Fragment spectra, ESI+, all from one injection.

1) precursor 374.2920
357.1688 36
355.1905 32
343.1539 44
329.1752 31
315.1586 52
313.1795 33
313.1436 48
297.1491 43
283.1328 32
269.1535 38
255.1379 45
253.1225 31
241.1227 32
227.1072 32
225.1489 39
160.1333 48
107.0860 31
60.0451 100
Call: Best ion formula, uncertain: C20H40NO5+. Retention time: 522 s.

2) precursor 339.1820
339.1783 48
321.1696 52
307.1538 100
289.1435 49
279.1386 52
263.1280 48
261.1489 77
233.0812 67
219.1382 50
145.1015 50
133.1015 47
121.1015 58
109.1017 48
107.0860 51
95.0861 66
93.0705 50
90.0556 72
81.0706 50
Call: Best ion formula, uncertain: C18H27O6+. (p = 0.78). Retention time: 522 s.
Peaks: 81.0706 C6H9+; 93.0705 C7H9+; 95.0861 C7H11+; 107.0860 C8H11+; 109.1017 C8H13+; 133.1015 C10H13+; 145.1015 C11H13+; 219.1382 C14H19O2+; 261.1489 C16H21O3+ (C2H6O3 lost); 263.1280 C15H19O4+ (C3H8O2 lost); 289.1435 C17H21O4+ (CH6O2 lost); 307.1538 C17H23O5+ (CH4O lost); 321.1696 C18H25O5+ (H2O lost); 339.1783 precursor

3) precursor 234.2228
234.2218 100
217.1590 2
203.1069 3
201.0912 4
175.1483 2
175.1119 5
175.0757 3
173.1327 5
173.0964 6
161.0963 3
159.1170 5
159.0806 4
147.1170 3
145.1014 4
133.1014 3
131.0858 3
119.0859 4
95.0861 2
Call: Best ion formula, uncertain: C16H28N+. The call may need more than this one scan. Retention time: 522 s.

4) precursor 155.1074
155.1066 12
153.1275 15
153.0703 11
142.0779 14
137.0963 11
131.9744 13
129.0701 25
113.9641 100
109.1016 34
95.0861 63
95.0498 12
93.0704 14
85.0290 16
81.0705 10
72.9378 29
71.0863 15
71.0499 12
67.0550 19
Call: Composition C9H15O2+; not identified further. Retention time: 522 s.

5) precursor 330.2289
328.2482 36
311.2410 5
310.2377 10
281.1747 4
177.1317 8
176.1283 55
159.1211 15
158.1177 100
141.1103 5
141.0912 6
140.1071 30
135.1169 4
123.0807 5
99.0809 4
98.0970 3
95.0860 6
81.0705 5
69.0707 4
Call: C17H32NO5+; most likely C17H31NO5 as [M+H]+. No structure assigned. (p = 0.86). Retention time: 523 s.
Peaks: 81.0705 C6H9+; 95.0860 C7H11+; 99.0809 C6H11O+; 123.0807 C8H11O+; 135.1169 C10H15+; 140.1071 C8H14NO+; 141.0912 C8H13O2+; 158.1177 C8H16NO2+; 176.1283 C8H18NO3+

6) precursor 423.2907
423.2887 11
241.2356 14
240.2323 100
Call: [M+H]+ of C20H42N2O5S; probably CCCCCCCCCCCC(=O)NCCC[N+](C)(C)CC(O)CS(=O)(=O)[O-] or a near isomer. Likely class: Fatty Acyls. (p = 0.77). Retention time: 524 s.
Chance of each structure for C20H42N2O5S [M+H]+: CCCCCCCCCCCC(=O)NCCC[N+](C)(C)CC(O)CS(=O)(=O)[O-] 0.77; none of these 0.23
Peaks: 240.2323 C15H30NO+; 423.2887 precursor

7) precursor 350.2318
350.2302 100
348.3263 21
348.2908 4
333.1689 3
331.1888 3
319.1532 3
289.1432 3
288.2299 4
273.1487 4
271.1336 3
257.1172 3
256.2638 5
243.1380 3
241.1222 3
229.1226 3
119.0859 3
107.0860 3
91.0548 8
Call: Composition C18H33NNaO4+; not identified further. This ion alone may not settle the call. Retention time: 524 s.

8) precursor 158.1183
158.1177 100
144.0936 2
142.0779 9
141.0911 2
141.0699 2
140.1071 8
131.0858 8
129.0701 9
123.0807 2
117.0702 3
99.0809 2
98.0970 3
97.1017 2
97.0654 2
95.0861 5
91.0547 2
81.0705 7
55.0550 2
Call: C8H16NO2+; most likely C8H15NO2 as [M+H]+. No structure assigned. (p = 0.86). Retention time: 524 s.
Peaks: 55.0550 C4H7+; 81.0705 C6H9+ (C2H7NO2 lost); 91.0547 C7H7+ (CH9NO2 lost); 95.0861 C7H11+ (CH5NO2 lost); 97.0654 C6H9O+ (C2H7NO lost); 97.1017 C7H13+ (CH3NO2 lost); 98.0970 C6H12N+ (C2H4O2 lost); 99.0809 C6H11O+ (C2H5NO lost); 123.0807 C8H11O+ (H2O + NH3 lost); 140.1071 C8H14NO+ (H2O lost); 141.0911 C8H13O2+ (NH3 lost); 158.1177 precursor

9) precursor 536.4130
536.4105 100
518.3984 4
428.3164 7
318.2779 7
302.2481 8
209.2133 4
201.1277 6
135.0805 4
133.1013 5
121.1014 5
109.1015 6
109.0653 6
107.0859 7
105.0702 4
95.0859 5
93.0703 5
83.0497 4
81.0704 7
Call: Best ion formula, uncertain: C35H54NO3+. (p = 0.56). Retention time: 525 s.
Peaks: 81.0704 C6H9+; 83.0497 C5H7O+; 93.0703 C7H9+; 95.0859 C7H11+; 105.0702 C8H9+; 107.0859 C8H11+; 109.0653 C7H9O+; 109.1015 C8H13+; 133.1013 C10H13+; 135.0805 C9H11O+; 201.1277 C14H17O+; 302.2481 C20H32NO+; 428.3164 C27H42NO3+; 518.3984 C35H52NO2+ (H2O lost); 536.4105 precursor

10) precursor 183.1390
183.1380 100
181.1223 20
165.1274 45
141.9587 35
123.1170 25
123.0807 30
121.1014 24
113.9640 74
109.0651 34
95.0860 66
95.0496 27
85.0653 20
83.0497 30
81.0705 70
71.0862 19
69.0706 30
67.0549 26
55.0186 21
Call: C11H19O2+; most likely C11H18O2 as [M+H]+. No structure assigned. (p = 0.72). Retention time: 528 s.
Peaks: 55.0186 C3H3O+; 67.0549 C5H7+; 69.0706 C5H9+; 71.0862 C5H11+; 81.0705 C6H9+; 83.0497 C5H7O+; 85.0653 C5H9O+ (C6H10O lost); 95.0496 C6H7O+ (C5H12O lost); 95.0860 C7H11+ (C4H8O2 lost); 109.0651 C7H9O+ (C4H10O lost); 123.0807 C8H11O+ (C3H8O lost); 123.1170 C9H15+ (C2H4O2 lost); 165.1274 C11H17O+ (H2O lost); 183.1380 precursor

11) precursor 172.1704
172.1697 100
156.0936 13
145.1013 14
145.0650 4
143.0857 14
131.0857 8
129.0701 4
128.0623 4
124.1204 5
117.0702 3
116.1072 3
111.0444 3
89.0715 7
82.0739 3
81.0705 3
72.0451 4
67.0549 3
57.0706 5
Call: C10H22NO+; most likely C10H21NO as [M+H]+. No structure assigned. Retention time: 529 s.

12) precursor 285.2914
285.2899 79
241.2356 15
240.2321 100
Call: [M+H]+ of C17H36N2O; probably N-[3-(Dimethylamino)propyl]dodecanamide, CCCCCCCCCCCC(=O)NCCCN(C)C or a near isomer. Likely class: Fatty Acyls. (p = 0.88). Retention time: 530 s.
Chance of each structure for C17H36N2O [M+H]+: N-[3-(Dimethylamino)propyl]dodecanamide, CCCCCCCCCCCC(=O)NCCCN(C)C 0.88; none of these 0.12
Peaks: 240.2321 C15H30NO+ (C2H7N lost); 285.2899 precursor

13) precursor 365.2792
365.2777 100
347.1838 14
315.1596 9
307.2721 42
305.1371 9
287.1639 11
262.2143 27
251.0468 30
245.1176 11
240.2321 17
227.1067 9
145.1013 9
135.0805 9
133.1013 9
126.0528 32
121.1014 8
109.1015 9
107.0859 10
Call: By mass alone: 145.1013 C11H13+, 133.1013 C10H13+, 109.1015 C8H13+, 107.0859 C8H11+. Retention time: 530 s.

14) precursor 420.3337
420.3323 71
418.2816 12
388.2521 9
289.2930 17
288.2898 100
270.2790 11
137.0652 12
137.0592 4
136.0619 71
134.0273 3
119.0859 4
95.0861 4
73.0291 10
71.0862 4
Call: Best ion formula, uncertain: C22H46NO6+. A better scan would help confirm this. Retention time: 530 s.

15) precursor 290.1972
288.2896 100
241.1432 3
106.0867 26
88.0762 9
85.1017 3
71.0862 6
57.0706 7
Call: Composition C14H28NO5+; not identified further. Some main peaks are unassigned, so the spectrum may be mixed. Retention time: 530 s.

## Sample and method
Listed for the study as a whole: Synechococcus, environmental samples
MS platform: Q Exactive HF-X
Preparation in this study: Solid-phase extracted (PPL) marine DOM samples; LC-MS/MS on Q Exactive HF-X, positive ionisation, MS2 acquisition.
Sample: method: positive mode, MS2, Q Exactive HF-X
Data set: DOM Interlab-LCMS 2021 - lab 18
